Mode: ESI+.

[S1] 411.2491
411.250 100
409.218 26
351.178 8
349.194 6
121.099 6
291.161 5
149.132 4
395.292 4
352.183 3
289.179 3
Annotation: Tentative composition C24H36NaO4+. A better scan would help confirm this. Retention 5.2 min.

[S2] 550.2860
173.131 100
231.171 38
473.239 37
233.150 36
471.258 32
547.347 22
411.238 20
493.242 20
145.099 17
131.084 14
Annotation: Tentative composition C25H44NO12+. A better scan would help confirm this. Retention 5.2 min.
Annotated peaks: 131.084 = C10H11+; 145.099 = C11H13+; 173.131 = C13H17+; 231.171 = C16H23O+; 233.150 = C15H21O2+; 411.238 = C22H35O7+ loss of C3H9NO5; 471.258 = C24H39O9+ loss of CH5NO3; 473.239 = C23H37O10+ loss of C2H7NO2

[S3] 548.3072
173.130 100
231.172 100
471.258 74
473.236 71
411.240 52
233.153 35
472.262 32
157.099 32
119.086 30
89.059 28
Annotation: Tentative composition C26H46NO11+. Another ion of the same compound would help confirm this. Retention 5.2 min.
Annotated peaks: 89.059 = C4H9O2+; 119.086 = C9H11+; 157.099 = C12H13+; 173.130 = C13H17+; 231.172 = C16H23O+; 233.153 = C15H21O2+; 471.258 = C24H39O9+ loss of C2H7NO2; 473.236 = C23H37O10+ loss of C3H9NO

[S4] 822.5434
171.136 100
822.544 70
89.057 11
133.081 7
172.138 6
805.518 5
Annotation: Tentatively CCCCCCCC(=O)OCCOCCOCCOCCOCCOCCOCCOCCOCCOCCOCCOCCOCCOCCOCCO (C38H76O17, [M+NH4]+). Class: Fatty Acyls. Retention 5.2 min.
Annotated peaks: 171.136 = C10H19O2+; 805.518 = C38H77O17+ loss of NH3; 822.544 = precursor
Ranked candidates for C38H76O17 [M+NH4]+: CCCCCCCC(=O)OCCOCCOCCOCCOCCOCCOCCOCCOCCOCCOCCOCCOCCOCCOCCO, p=0.70; CCCCC(CC)C(=O)OCCOCCOCCOCCOCCOCCOCCOCCOCCOCCOCCOCCOCCOCCOCCO, p=0.04; other, p=0.26

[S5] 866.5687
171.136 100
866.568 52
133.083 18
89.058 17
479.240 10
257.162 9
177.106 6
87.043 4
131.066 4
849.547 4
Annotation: Tentatively CCCCCCCC(=O)OCCOCCOCCOCCOCCOCCOCCOCCOCCOCCOCCOCCOCCOCCOCCOCCO (C40H80O18, [M+NH4]+). A better scan would help confirm this. Retention 5.2 min.
Annotated peaks: 87.043 = C4H7O2+; 89.058 = C4H9O2+; 133.083 = C6H13O3+; 171.136 = C10H19O2+; 866.568 = precursor
Ranked candidates for C40H80O18 [M+NH4]+: CCCCCCCC(=O)OCCOCCOCCOCCOCCOCCOCCOCCOCCOCCOCCOCCOCCOCCOCCOCCO, p=0.55; other, p=0.45

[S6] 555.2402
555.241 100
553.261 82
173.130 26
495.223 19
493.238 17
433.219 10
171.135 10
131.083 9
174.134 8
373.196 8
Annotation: Tentative composition C25H40NaO12+. Another ion of the same compound would help confirm this. Retention 5.2 min.
Annotated peaks: 171.135 = C10H19O2+; 493.238 = C24H38NaO9+ loss of CH2O3; 495.223 = C25H35O10+ loss of H5NaO2; 555.241 = precursor

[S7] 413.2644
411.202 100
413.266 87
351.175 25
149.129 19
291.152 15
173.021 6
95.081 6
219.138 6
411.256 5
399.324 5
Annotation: Tentative composition C24H38NaO4+. A better scan would help confirm this. Retention 5.2 min.

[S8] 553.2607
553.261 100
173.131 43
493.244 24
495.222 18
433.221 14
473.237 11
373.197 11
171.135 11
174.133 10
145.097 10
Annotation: Tentative composition C26H42NaO11+. Retention 5.2 min.
Annotated peaks: 171.135 = C10H19O2+; 173.131 = C13H17+; 373.197 = C20H30NaO5+ loss of C6H12O6; 493.244 = C26H37O9+ loss of H5NaO2; 553.261 = precursor

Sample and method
Source: Homo sapiens
MS platform: maXis
Study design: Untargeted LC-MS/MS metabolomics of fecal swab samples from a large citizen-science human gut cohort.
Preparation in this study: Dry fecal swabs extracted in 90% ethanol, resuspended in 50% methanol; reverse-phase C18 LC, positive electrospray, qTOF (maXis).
Clinical group: unhealthy (not otherwise specified)
Material: feces
Extract: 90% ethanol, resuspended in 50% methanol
Data set: AmericanGut3K dataset
Keywords: Fecal
